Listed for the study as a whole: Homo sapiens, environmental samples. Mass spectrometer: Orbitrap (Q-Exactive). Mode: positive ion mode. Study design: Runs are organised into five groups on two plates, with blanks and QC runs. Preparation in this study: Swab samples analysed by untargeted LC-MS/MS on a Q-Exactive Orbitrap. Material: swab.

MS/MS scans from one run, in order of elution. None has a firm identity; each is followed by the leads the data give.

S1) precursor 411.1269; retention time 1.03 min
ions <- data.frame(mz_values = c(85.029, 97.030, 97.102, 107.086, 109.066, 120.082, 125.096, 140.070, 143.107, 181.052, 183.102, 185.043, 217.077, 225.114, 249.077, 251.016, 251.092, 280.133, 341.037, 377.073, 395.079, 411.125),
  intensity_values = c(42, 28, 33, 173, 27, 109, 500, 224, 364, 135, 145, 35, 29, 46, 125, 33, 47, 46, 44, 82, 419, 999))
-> Low-mass fragments fit 107.086 C8H11+. No confident formula. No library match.

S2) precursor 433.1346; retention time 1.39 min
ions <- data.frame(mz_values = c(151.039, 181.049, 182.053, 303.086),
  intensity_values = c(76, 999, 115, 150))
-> Ion formula C18H25O12+; adduct and structure open. A better scan would help confirm this.
Fragment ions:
  151.039: C8H7O3+
  181.049: C9H9O4+
  303.086: C16H15O6+

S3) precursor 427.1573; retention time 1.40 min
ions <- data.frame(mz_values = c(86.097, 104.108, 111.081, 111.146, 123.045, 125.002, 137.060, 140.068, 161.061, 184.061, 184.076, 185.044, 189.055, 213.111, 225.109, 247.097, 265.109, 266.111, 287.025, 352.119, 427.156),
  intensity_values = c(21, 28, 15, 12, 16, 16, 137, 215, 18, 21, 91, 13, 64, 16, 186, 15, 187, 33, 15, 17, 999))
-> Low-mass fragments fit 123.045 C7H7O2+, 111.081 C7H11O+. No confident formula. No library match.

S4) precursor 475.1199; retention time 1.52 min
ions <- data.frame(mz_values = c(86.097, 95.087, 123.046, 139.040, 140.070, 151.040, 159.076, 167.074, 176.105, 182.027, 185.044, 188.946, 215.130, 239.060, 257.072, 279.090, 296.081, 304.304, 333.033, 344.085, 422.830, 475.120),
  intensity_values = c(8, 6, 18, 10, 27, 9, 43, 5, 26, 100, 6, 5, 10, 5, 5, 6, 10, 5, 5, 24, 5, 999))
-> Ion formula C21H24NaO11+; adduct and structure open. This ion alone may not settle the call.

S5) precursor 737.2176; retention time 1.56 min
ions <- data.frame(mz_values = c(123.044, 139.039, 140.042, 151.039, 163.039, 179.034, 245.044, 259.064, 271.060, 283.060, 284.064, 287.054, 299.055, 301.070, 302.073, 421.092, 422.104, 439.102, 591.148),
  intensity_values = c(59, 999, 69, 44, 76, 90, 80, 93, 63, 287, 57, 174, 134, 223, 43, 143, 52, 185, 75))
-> Low-mass fragments fit 123.044 C7H7O2+. Candidate ion formulas, none certain: C36H37N2O15+ (100% of fragment height). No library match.

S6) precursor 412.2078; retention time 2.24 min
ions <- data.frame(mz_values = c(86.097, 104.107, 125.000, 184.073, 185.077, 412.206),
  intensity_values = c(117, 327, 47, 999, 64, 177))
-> A weak lead: LPC 9:1;O, C17H34NO8P, [M+H]+.
Fragment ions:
  86.097: C5H12N+
  104.107: C5H14NO+
  125.000: C2H6O4P+
  184.073: C5H15NO4P+
  412.206: C17H35NO8P+ precursor

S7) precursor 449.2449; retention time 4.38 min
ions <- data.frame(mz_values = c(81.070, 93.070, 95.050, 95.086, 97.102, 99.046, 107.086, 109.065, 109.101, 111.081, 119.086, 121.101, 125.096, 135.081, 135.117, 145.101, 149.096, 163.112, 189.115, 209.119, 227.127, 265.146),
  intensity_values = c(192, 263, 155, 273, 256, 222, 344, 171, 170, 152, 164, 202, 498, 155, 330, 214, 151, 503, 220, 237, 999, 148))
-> Low-mass fragments fit 145.101 C11H13+, 135.117 C10H15+, 119.086 C9H11+, 111.081 C7H11O+, 109.101 C8H13+, 109.065 C7H9O+, 107.086 C8H11+, 97.102 C7H13+, 95.086 C7H11+, 95.050 C6H7O+, 93.070 C7H9+, 81.070 C6H9+. Candidate ion formulas, none certain: C27H33N2O4+ (95% of fragment height). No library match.

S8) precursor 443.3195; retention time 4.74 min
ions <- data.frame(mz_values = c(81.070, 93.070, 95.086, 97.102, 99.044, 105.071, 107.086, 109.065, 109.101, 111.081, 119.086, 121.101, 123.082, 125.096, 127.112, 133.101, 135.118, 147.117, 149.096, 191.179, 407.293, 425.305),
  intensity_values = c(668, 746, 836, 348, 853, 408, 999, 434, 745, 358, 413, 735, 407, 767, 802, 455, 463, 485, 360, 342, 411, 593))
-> Low-mass fragments fit 147.117 C11H15+, 133.101 C10H13+, 119.086 C9H11+, 111.081 C7H11O+, 109.101 C8H13+, 109.065 C7H9O+, 107.086 C8H11+, 99.044 C5H7O2+, 97.102 C7H13+, 95.086 C7H11+, 93.070 C7H9+, 81.070 C6H9+. No confident formula. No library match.

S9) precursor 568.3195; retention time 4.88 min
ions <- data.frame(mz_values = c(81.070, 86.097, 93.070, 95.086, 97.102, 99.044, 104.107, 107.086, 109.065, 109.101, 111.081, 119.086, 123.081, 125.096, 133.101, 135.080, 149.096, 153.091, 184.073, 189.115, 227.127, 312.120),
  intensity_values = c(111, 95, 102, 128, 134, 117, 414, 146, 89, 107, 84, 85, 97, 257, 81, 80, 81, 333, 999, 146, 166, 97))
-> Low-mass fragments fit 133.101 C10H13+, 119.086 C9H11+, 111.081 C7H11O+, 109.101 C8H13+, 109.065 C7H9O+, 107.086 C8H11+, 104.107 C5H14NO+, 99.044 C5H7O2+, 97.102 C7H13+, 95.086 C7H11+, 93.070 C7H9+, 86.097 C5H12N+, 81.070 C6H9+. Possible markers: 104.107 (choline). No confident formula. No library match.

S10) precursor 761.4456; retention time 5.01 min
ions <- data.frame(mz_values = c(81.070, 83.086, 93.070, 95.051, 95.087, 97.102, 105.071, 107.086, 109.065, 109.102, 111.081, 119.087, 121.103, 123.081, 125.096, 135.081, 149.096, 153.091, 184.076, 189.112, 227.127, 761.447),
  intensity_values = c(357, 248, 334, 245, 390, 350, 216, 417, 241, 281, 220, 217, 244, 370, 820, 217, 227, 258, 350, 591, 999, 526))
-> Low-mass fragments fit 111.081 C7H11O+, 109.102 C8H13+, 109.065 C7H9O+, 107.086 C8H11+, 97.102 C7H13+, 93.070 C7H9+, 83.086 C6H11+, 81.070 C6H9+. No confident formula. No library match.

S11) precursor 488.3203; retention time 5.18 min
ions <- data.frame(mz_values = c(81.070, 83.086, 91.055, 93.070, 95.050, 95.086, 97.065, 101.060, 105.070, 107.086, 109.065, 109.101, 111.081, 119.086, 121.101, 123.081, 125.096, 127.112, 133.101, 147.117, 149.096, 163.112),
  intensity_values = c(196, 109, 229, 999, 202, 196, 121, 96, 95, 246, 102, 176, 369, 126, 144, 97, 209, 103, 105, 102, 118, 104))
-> Candidate ion formulas, none certain: C25H46NO8+ (100% of fragment height). Under C25H46NO8+: main product ions: 163.112 C11H15O+, 147.117 C11H15+, 133.101 C10H13+, 127.112 C8H15O+, 119.086 C9H11+, 111.081 C7H11O+, 109.101 C8H13+, 109.065 C7H9O+, 107.086 C8H11+, 105.070 C8H9+, 101.060 C5H9O2+, 97.065 C6H9O+, 95.086 C7H11+, 95.050 C6H7O+, 93.070 C7H9+, 91.055 C7H7+, 83.086 C6H11+, 81.070 C6H9+. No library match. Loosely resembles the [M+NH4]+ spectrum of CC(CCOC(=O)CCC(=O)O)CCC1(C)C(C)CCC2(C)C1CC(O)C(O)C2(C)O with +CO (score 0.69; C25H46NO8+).

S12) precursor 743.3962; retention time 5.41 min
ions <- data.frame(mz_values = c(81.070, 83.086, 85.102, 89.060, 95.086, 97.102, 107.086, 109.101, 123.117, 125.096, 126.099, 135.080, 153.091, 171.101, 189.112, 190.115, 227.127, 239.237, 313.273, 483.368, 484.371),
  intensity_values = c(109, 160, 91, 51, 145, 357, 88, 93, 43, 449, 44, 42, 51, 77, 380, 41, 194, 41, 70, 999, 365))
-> A weak lead: PI 25:1;O2, C34H63O15P, [M+H]+.
Fragment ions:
  81.070: C6H9+
  83.086: C6H11+
  85.102: C6H13+
  89.060: C4H9O2+
  95.086: C7H11+
  97.102: C7H13+
  107.086: C8H11+
  109.101: C8H13+
  123.117: C9H15+
  171.101: C9H15O3+
  189.112: C9H17O4+
  227.127: C12H19O4+
  239.237: C16H31O+
  313.273: C19H37O3+
  483.368: C28H51O6+

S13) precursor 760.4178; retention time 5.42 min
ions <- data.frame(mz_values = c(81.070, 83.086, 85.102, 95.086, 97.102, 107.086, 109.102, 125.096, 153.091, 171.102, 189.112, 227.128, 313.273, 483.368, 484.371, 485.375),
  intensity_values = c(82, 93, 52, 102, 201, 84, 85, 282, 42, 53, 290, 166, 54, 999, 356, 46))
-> Low-mass fragments fit 109.102 C8H13+, 107.086 C8H11+, 97.102 C7H13+, 95.086 C7H11+, 85.102 C6H13+, 83.086 C6H11+, 81.070 C6H9+. No confident formula. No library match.

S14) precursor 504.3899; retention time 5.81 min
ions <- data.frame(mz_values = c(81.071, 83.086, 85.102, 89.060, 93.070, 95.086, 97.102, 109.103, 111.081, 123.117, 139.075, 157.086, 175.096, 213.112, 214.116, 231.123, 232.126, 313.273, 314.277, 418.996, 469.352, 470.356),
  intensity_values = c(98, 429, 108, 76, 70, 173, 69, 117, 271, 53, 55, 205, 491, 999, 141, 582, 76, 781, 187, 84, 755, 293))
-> Tentative composition C27H54NO7+.
Fragment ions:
  83.086: C6H11+
  85.102: C6H13+
  93.070: C7H9+
  95.086: C7H11+
  97.102: C7H13+
  111.081: C7H11O+
  123.117: C9H15+
  139.075: C8H11O2+
  157.086: C8H13O3+
  175.096: C8H15O4+
  213.112: C11H17O4+
  231.123: C11H19O5+
  313.273: C19H37O3+
  469.352: C27H49O6+ (H2O + NH3 lost)

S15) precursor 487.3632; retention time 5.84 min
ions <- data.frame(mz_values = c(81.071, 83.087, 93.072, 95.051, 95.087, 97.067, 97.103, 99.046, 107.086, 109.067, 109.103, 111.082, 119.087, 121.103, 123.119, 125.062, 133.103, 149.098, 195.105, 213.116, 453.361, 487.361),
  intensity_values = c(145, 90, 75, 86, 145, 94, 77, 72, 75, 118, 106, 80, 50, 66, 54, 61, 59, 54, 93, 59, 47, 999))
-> Tentative composition C27H51O7+. This ion alone may not settle the call.

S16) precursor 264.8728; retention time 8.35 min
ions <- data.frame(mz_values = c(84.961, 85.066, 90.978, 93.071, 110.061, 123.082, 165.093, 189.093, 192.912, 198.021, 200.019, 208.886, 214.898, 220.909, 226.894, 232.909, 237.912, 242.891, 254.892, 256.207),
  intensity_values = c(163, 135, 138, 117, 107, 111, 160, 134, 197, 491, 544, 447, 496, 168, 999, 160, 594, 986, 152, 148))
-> Reads as inorganic or metal-containing ion.

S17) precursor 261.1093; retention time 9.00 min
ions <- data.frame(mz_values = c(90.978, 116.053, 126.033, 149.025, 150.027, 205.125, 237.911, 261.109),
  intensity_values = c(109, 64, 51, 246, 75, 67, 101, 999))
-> Reads as inorganic or metal-containing ion. A better scan would help confirm this.
